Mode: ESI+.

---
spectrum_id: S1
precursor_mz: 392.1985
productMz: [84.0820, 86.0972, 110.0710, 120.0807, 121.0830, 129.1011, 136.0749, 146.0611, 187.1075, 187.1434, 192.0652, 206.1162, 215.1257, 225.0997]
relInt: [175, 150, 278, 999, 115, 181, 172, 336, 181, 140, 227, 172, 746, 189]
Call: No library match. Ranked ion formulas (unconfirmed): C20H30N3O3S+ (93% of fragment height). Fragments with one fitting formula: 120.0807 C8H10N+, 86.0972 C5H12N+, 84.0820 C5H10N+. Often a marker: 120.0807 (phenylalanine immonium), 86.0972 (leucine or isoleucine immonium), 84.0820 (lysine or pipecolate immonium); isomers are possible. RT 2.8 min.

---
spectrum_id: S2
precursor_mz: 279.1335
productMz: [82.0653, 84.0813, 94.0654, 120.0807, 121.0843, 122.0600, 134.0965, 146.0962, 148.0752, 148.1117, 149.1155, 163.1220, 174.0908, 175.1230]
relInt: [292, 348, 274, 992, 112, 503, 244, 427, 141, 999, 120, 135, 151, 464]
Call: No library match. Ranked ion formulas (unconfirmed): C14H19N2O4+ (97% of fragment height). Fragments with one fitting formula: 148.1117 C10H14N+, 146.0962 C10H12N+, 134.0965 C9H12N+, 120.0807 C8H10N+, 94.0654 C6H8N+, 84.0813 C5H10N+, 82.0653 C5H8N+. Often a marker: 120.0807 (phenylalanine immonium), 84.0813 (lysine or pipecolate immonium); isomers are possible. RT 3.0 min.

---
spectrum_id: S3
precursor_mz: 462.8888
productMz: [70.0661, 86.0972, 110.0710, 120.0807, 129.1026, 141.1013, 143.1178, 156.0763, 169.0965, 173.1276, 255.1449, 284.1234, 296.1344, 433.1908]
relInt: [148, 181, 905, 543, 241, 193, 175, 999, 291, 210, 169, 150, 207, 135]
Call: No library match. Formula: undetermined. Fragments with one fitting formula: 120.0807 C8H10N+, 86.0972 C5H12N+, 70.0661 C4H8N+. Often a marker: 120.0807 (phenylalanine immonium), 86.0972 (leucine or isoleucine immonium); isomers are possible. RT 3.1 min.

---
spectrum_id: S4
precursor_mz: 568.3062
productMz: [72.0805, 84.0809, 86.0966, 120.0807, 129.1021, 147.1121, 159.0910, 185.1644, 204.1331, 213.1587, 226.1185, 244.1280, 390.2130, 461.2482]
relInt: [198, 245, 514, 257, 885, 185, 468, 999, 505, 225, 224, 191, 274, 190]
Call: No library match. Formula: undetermined. Fragments with one fitting formula: 120.0807 C8H10N+, 86.0966 C5H12N+, 84.0809 C5H10N+, 72.0805 C4H10N+. Often a marker: 120.0807 (phenylalanine immonium), 86.0966 (leucine or isoleucine immonium), 84.0809 (lysine or pipecolate immonium); isomers are possible. RT 3.2 min.

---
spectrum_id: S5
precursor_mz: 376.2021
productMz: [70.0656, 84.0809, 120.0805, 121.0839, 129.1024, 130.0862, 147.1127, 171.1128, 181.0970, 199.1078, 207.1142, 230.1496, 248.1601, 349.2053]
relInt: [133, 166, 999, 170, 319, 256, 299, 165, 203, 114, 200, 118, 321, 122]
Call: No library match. Formula: undetermined. Fragments with one fitting formula: 120.0805 C8H10N+, 84.0809 C5H10N+, 70.0656 C4H8N+. Often a marker: 120.0805 (phenylalanine immonium), 84.0809 (lysine or pipecolate immonium); isomers are possible. RT 2.7 min.

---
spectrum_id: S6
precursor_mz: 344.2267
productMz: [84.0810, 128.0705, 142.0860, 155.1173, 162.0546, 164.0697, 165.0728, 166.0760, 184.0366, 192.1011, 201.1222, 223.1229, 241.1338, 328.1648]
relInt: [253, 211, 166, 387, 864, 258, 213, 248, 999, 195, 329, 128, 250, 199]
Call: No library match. Formula: undetermined. Fragments with one fitting formula: 84.0810 C5H10N+. Often a marker: 84.0810 (lysine or pipecolate immonium); isomers are possible. RT 2.9 min.

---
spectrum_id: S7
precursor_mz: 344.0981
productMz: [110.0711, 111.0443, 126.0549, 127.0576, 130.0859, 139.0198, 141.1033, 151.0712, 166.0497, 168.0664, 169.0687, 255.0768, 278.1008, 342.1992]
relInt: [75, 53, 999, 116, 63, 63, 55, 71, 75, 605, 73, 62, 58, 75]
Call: Tentative composition C14H18NO9+. This scan alone may not settle the call. (p = 0.68). RT 0.8 min.
Annotated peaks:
- 111.0443 C6H7O2+
- 126.0549 C6H8NO2+
- 130.0859 C6H12NO2+
- 166.0497 C8H8NO3+
- 168.0664 C8H10NO3+

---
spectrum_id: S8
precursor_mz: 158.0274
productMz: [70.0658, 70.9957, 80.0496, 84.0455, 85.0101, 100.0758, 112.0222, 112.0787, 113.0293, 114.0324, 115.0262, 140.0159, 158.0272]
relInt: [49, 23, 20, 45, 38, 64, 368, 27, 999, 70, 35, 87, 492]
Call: [M+H]+ of C6H7NO2S, probably Cc1ncsc1CC(=O)O. (p = 0.74). RT 0.8 min.
Annotated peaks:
- 70.0658 C4H8N+ (loss of C2O2S)
- 84.0455 C4H6NO+ (loss of C2H2OS)
- 112.0222 C5H6NS+ (loss of CH2O2)
- 140.0159 C6H6NOS+ (loss of H2O)
- 158.0272 C6H8NO2S+ (precursor)
Ranked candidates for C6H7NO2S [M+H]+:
- Cc1ncsc1CC(=O)O (0.74)
- other (0.26)

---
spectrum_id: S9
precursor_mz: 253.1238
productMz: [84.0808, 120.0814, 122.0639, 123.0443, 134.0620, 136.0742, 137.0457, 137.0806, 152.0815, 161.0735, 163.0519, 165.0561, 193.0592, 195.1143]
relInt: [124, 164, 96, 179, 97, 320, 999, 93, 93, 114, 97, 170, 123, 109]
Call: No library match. Formula: undetermined. Fragments with one fitting formula: 84.0808 C5H10N+. RT 0.6 min.

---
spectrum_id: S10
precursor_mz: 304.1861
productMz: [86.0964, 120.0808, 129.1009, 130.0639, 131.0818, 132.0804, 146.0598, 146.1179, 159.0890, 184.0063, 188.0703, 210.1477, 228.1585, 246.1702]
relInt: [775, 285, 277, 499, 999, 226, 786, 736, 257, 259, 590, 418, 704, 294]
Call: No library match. Ranked ion formulas (unconfirmed): C13H26N3O5+ (79% of fragment height). Fragments with one fitting formula: 132.0804 C9H10N+, 120.0808 C8H10N+, 86.0964 C5H12N+. Often a marker: 120.0808 (phenylalanine immonium), 86.0964 (leucine or isoleucine immonium); isomers are possible. RT 2.9 min.

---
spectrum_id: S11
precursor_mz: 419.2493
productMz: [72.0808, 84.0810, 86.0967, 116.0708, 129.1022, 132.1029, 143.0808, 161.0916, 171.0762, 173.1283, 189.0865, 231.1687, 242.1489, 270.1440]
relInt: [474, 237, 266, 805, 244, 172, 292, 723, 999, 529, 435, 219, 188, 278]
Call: [M+H]+ of C18H34N4O7; a weak lead is CC(C)CC(NC(=O)C(NC(=O)C(NC(=O)C(N)CO)C(C)O)C(C)C)C(=O)O or something close to it. (p = 0.51). RT 2.9 min.
Annotated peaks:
- 72.0808 C4H10N+
- 84.0810 C5H10N+
- 86.0967 C5H12N+
- 116.0708 C5H10NO2+
- 129.1022 C6H13N2O+
- 132.1029 C6H14NO2+
- 143.0808 C6H11N2O2+
- 161.0916 C6H13N2O3+
- 171.0762 C7H11N2O3+
- 173.1283 C8H17N2O2+
- 189.0865 C7H13N2O4+
- 231.1687 C11H23N2O3+
- 242.1489 C11H20N3O3+
- 270.1440 C12H20N3O4+
Ranked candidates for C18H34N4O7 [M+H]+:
- CC(C)CC(NC(=O)C(NC(=O)C(NC(=O)C(N)CO)C(C)O)C(C)C)C(=O)O (0.22)
- CCC(C)C(NC(=O)C(NC(=O)C(NC(=O)C(N)CO)C(C)O)C(C)C)C(=O)O (in silico) (0.04)
- other (0.74)

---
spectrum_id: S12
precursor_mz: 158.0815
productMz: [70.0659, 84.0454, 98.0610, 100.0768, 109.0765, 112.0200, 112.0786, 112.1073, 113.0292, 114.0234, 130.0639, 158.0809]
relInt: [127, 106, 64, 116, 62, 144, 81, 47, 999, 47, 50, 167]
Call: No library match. Formula: undetermined. Fragments with one fitting formula: 109.0765 C6H9N2+, 100.0768 C5H10NO+, 98.0610 C5H8NO+, 84.0454 C4H6NO+, 70.0659 C4H8N+. RT 0.8 min.

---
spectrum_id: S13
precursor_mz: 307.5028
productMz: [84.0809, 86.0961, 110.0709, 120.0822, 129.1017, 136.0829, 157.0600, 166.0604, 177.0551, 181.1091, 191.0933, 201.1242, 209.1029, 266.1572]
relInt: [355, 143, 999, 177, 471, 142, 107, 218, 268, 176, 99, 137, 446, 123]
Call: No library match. Formula: undetermined. Fragments with one fitting formula: 86.0961 C5H12N+, 84.0809 C5H10N+. Often a marker: 84.0809 (lysine or pipecolate immonium); isomers are possible. RT 3.0 min.

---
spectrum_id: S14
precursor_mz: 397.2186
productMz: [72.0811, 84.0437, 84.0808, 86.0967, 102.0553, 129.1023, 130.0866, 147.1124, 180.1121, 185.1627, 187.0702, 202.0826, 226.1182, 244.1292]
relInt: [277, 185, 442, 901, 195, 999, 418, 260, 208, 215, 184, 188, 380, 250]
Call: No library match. Formula: undetermined. Fragments with one fitting formula: 102.0553 C4H8NO2+, 86.0967 C5H12N+, 84.0808 C5H10N+, 72.0811 C4H10N+. Often a marker: 86.0967 (leucine or isoleucine immonium), 84.0808 (lysine or pipecolate immonium); isomers are possible. RT 2.6 min.

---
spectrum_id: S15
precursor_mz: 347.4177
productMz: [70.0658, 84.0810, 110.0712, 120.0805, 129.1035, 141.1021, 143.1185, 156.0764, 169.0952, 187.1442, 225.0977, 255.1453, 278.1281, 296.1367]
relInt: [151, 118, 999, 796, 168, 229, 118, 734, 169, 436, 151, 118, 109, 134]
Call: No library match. Formula: undetermined. Fragments with one fitting formula: 143.1185 C7H15N2O+, 120.0805 C8H10N+, 84.0810 C5H10N+, 70.0658 C4H8N+. Often a marker: 120.0805 (phenylalanine immonium), 70.0658 (proline immonium); isomers are possible. RT 3.1 min.

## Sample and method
Species: Mus musculus
MS platform: maXis
Preparation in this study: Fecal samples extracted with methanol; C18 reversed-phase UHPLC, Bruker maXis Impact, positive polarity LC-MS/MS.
Material: feces
Extract: methanol
Method: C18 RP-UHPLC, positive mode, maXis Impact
Dataset: SEED Mouse Fecal
